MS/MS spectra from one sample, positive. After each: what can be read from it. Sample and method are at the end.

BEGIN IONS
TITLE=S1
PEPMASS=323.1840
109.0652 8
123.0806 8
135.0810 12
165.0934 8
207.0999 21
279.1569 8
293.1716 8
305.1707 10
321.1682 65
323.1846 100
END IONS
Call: Mass differences fit CH2O to 293.1716. Formula candidates: C16H28NaO5+ 0.35; C13H27N2O7+ 0.16. Observed at 265 s.

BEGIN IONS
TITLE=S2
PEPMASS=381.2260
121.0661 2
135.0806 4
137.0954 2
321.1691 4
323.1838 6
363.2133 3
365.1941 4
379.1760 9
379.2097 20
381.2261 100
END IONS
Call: Mass differences fit H2O to 363.2133. Observed at 267 s.

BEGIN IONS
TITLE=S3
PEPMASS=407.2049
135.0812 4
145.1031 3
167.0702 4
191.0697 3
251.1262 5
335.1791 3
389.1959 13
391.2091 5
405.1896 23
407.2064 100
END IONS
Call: Best ion formula, uncertain: C20H32NaO7+. This scan alone may not settle the call. Observed at 267 s.
Peak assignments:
m/z 407.2064 precursor
m/z 389.1959 C20H30NaO6+ loss of H2O
m/z 251.1262 C12H20NaO4+ loss of C8H12O3
m/z 145.1031 C11H13+
m/z 135.0812 C9H11O+

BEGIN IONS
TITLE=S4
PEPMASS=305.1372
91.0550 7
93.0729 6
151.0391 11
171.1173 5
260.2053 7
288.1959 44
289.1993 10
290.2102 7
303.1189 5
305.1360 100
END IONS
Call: Best ion formula, uncertain: C15H22NaO5+. This scan alone may not settle the call. Observed at 268 s.

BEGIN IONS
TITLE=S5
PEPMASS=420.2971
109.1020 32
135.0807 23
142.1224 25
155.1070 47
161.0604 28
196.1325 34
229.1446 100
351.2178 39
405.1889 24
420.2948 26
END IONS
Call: Formula candidates: C21H42NO7+ 0.36. Observed at 269 s.

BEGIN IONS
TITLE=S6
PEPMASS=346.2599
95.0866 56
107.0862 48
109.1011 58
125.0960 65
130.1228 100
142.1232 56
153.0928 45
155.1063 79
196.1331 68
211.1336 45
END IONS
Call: Best ion formula, uncertain: C18H36NO5+. This scan alone may not settle the call. Observed at 269 s.
Peak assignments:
m/z 155.1063 C9H15O2+ loss of C9H21NO3
m/z 153.0928 C9H13O2+ loss of C9H23NO3
m/z 142.1232 C8H16NO+
m/z 130.1228 C7H16NO+
m/z 125.0960 C8H13O+
m/z 109.1011 C8H13+
m/z 107.0862 C8H11+
m/z 95.0866 C7H11+

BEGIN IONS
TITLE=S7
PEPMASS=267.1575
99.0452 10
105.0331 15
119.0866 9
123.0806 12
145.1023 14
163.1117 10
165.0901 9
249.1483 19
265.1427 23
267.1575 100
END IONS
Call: Best ion formula, uncertain: C15H23O4+. This scan alone may not settle the call. Observed at 270 s.
Peak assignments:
m/z 249.1483 C15H21O3+ loss of H2O
m/z 163.1117 C11H15O+ loss of C4H8O3
m/z 145.1023 C11H13+ loss of C4H10O4
m/z 123.0806 C8H11O+ loss of C7H12O3
m/z 119.0866 C9H11+ loss of C6H12O4
m/z 105.0331 C7H5O+ loss of C8H18O3
m/z 99.0452 C5H7O2+ loss of C10H16O2
Structure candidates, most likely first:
Dihydroartemisinin, CC1CCC2C(C)C(O)OC3OC4(C)CCC1C32OO4 as [M+H-H2O]+, p=26%
CC1=COC2OC3(C)CCC4C(C)CCC1C24OO3 as [M+H]+, p=9%
other, p=65%

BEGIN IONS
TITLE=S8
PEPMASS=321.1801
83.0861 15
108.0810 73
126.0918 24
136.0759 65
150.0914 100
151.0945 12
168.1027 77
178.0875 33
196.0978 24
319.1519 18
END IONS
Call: C17H25N2O4+; most likely C17H24N2O4 as [M+H]+. No structure assigned. Observed at 271 s.
Peak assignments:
m/z 196.0978 C10H14NO3+ loss of C7H11NO
m/z 178.0875 C10H12NO2+ loss of C7H13NO2
m/z 168.1027 C9H14NO2+ loss of C8H11NO2
m/z 150.0914 C9H12NO+ loss of C8H13NO3
m/z 136.0759 C8H10NO+ loss of C9H15NO3
m/z 126.0918 C7H12NO+ loss of C10H13NO3
m/z 108.0810 C7H10N+
m/z 83.0861 C6H11+

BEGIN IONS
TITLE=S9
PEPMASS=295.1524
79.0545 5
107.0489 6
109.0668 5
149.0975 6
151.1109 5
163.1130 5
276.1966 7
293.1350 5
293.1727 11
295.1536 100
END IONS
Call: No annotation. Observed at 273 s.

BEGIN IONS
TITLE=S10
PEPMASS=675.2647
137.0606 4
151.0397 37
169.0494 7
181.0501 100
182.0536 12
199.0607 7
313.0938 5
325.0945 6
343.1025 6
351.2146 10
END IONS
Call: [M+H]+ of C34H42O14; a weak lead is COc1cc(CC(CO)C(CO)Cc2ccc(OC3OC(COC(=O)c4ccc(O)c(OC)c4)C(O)C(O)C3O)c(OC)c2)ccc1O or something close to it. Observed at 274 s.
Peak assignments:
m/z 351.2146 C27H27+
m/z 325.0945 C15H17O8+
m/z 313.0938 C14H17O8+
m/z 199.0607 C9H11O5+
m/z 181.0501 C9H9O4+
m/z 169.0494 C8H9O4+
m/z 151.0397 C8H7O3+
m/z 137.0606 C8H9O2+
Structure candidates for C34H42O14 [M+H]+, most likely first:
COc1cc(CC(CO)C(CO)Cc2ccc(OC3OC(COC(=O)c4ccc(O)c(OC)c4)C(O)C(O)C3O)c(OC)c2)ccc1O, p=54%
other, p=46%

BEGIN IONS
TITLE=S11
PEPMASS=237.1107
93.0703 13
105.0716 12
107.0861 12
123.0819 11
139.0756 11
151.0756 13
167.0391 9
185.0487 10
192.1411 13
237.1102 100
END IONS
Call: C11H18NaO4+; most likely C11H18O4 as [M+Na]+. No structure assigned. Another ion of the same compound would help confirm this. Observed at 274 s.
Peak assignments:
m/z 237.1102 precursor
m/z 123.0819 C8H11O+ loss of C3H7NaO3
m/z 107.0861 C8H11+ loss of C3H7NaO4
m/z 105.0716 C8H9+ loss of C3H9NaO4
m/z 93.0703 C7H9+ loss of C4H9NaO4

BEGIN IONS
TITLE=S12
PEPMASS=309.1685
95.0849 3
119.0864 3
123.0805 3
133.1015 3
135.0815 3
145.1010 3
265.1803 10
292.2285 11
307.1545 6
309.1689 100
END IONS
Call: Mass differences fit CO2 to 265.1803. Observed at 276 s.

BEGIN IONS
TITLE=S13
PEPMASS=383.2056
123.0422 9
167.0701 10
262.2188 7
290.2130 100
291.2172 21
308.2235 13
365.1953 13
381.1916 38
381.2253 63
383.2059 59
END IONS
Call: Best ion formula, uncertain: C18H32NaO7+. This scan alone may not settle the call. Observed at 277 s.
Peak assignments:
m/z 383.2059 precursor
m/z 365.1953 C18H30NaO6+ loss of H2O
m/z 123.0422 C5H8NaO2+

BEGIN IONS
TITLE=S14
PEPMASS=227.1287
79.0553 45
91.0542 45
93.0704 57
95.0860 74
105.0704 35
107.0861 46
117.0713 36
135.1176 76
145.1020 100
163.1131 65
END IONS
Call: Mass differences fit CH2O2 + H2O to 163.1131, C5H8O4 to 95.0860. Formula candidates: C12H19O4+ 0.83. Under C12H19O4+: assigned ions: 163.1131 C11H15O+, 145.1020 C11H13+, 135.1176 C10H15+, 117.0713 C9H9+, 107.0861 C8H11+, 105.0704 C8H9+, 95.0860 C7H11+, 93.0704 C7H9+, 91.0542 C7H7+, 79.0553 C6H7+. Observed at 284 s.

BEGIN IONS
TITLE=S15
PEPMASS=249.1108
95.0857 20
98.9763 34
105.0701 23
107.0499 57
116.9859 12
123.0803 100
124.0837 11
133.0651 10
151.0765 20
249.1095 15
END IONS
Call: Best ion formula, uncertain: C12H18NaO4+. Observed at 285 s.
Peak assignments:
m/z 249.1095 precursor
m/z 151.0765 C9H11O2+ loss of C3H7NaO2
m/z 107.0499 C7H7O+ loss of C5H11NaO3
m/z 105.0701 C8H9+ loss of C4H9NaO4

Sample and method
Sample origin: Homo sapiens
Instrument: maXis
Preparation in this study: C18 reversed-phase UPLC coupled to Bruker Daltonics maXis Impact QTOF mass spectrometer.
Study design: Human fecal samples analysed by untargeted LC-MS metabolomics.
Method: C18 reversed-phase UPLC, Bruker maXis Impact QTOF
Material: feces
Project: ONR - Human- QTOF
